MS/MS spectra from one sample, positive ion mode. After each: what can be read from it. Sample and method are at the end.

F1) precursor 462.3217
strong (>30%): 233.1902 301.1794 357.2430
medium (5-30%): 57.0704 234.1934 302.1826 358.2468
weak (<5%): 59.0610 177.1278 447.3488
Ion formula probably C27H44NO5+. (p = 0.61). RT = 5.0 min.
Peak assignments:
- m/z 357.2430 C23H33O3+
- m/z 301.1794 C19H25O3+
- m/z 233.1902 C16H25O+
- m/z 57.0704 C4H9+

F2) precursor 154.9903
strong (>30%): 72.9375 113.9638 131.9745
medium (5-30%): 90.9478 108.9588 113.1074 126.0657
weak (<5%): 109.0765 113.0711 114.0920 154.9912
Reads as inorganic or metal-containing ion. (p = 0.80). RT = 5.1 min

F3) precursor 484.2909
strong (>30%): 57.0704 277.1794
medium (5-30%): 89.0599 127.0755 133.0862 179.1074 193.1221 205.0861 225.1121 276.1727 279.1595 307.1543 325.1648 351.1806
Ion formula probably C25H42NO8+. (p = 0.75). RT = 5.1 min.
Peak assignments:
- m/z 351.1806 C19H27O6+
- m/z 325.1648 C17H25O6+
- m/z 307.1543 C17H23O5+
- m/z 279.1595 C16H23O4+
- m/z 277.1794 C17H25O3+
- m/z 225.1121 C12H17O4+
- m/z 205.0861 C12H13O3+
- m/z 193.1221 C12H17O2+
- m/z 179.1074 C11H15O2+
- m/z 133.0862 C6H13O3+
- m/z 127.0755 C7H11O2+
- m/z 89.0599 C4H9O2+
- m/z 57.0704 C4H9+

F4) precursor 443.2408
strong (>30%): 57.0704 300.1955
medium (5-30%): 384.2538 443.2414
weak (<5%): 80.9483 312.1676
Composition C24H36NaO6+; not identified further. This ion alone may not settle the call. RT = 5.2 min

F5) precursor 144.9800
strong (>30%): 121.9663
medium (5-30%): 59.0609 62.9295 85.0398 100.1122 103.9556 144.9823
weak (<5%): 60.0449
Reads as inorganic or metal-containing ion. This scan alone may not settle the call. (p = 0.76). RT = 5.2 min

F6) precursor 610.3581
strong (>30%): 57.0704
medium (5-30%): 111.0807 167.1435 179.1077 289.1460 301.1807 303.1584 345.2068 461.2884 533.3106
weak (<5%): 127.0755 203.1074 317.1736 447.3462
Likely formula C32H48O10 ([M+NH4]+, ion C32H52NO10+). This scan alone may not settle the call. (p = 0.74). RT = 5.2 min.
Peak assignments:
- m/z 533.3106 C30H45O8+ (C2H7NO2 lost)
- m/z 461.2884 C27H41O6+
- m/z 447.3462 C28H47O4+
- m/z 345.2068 C21H29O4+
- m/z 303.1584 C18H23O4+
- m/z 301.1807 C19H25O3+
- m/z 203.1074 C13H15O2+
- m/z 179.1077 C11H15O2+
- m/z 167.1435 C11H19O+
- m/z 111.0807 C7H11O+
- m/z 57.0704 C4H9+

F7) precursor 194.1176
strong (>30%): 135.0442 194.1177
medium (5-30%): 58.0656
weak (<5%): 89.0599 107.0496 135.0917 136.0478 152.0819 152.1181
Likely formula C11H16NO2 ([M]+, ion C11H16NO2+). (p = 0.88). RT = 5.3 min.
Peak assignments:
- m/z 194.1177 C11H16NO2+ precursor
- m/z 135.0442 C8H7O2+ (C3H9N lost)
- m/z 107.0496 C7H7O+ (C4H9NO lost)
- m/z 58.0656 C3H8N+
Candidates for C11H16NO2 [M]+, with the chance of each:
- (4-carboxyphenyl)methyl-trimethylazanium, C[N+](C)(C)Cc1ccc(C(=O)O)cc1 0.57
- (3-carboxyphenyl)methyl-trimethylazanium, C[N+](C)(C)Cc1cccc(C(=O)O)c1 0.06
- something else 0.37

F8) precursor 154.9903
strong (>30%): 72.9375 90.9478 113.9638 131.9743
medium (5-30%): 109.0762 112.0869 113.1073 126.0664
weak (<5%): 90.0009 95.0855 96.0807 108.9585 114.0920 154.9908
Reads as inorganic or metal-containing ion. (p = 0.80). RT = 5.3 min

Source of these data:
Source given for the study: environmental samples
Acquired on: Q Exactive
Preparation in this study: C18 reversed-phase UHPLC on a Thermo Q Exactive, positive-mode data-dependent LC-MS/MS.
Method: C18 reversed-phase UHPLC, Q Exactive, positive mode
Dataset: EMP 500 Metabolomics
